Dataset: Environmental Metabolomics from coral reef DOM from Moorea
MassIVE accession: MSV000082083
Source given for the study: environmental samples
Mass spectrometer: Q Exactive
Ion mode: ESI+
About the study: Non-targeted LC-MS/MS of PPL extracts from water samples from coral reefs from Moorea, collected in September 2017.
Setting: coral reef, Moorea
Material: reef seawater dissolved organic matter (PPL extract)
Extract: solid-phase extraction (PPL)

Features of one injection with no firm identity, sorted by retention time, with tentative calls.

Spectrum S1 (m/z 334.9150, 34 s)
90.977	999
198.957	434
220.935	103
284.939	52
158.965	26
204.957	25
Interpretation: Reads as inorganic or metal-containing ion. Estimated probability 0.80.

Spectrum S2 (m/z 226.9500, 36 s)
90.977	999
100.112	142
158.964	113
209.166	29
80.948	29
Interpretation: Reads as inorganic or metal-containing ion. Estimated probability 0.80.

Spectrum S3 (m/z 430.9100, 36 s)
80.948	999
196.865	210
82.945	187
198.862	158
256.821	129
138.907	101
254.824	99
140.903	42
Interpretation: Reads as inorganic or metal-containing ion. Estimated probability 0.80.

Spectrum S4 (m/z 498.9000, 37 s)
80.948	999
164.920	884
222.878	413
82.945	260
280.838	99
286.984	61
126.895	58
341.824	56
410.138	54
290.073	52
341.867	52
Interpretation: Reads as inorganic or metal-containing ion. Estimated probability 0.80.

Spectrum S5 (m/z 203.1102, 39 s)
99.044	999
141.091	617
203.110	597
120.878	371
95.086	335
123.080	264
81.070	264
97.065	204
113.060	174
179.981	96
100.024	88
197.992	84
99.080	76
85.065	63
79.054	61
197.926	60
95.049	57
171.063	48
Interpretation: Ion formula probably C10H19O2S+. Estimated probability 0.82.

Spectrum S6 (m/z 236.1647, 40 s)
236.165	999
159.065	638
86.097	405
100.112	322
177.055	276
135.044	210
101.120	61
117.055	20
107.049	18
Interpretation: Ion formula probably C14H22NO2+. Estimated probability 0.68.
Candidates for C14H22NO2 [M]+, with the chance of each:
  (4-carboxyphenyl)methyl-triethylazanium, CC[N+](CC)(CC)Cc1ccc(C(=O)O)cc1: 0.30
  not listed: 0.70

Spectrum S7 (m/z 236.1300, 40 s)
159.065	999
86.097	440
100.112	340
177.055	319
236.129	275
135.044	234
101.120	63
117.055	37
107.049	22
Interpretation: Fragments with one fitting formula: 100.112 C6H14N+, 86.097 C5H12N+. No formula scored well. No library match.

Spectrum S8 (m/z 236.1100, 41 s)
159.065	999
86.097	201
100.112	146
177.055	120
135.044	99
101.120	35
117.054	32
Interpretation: Fragments with one fitting formula: 86.097 C5H12N+. No formula scored well. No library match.
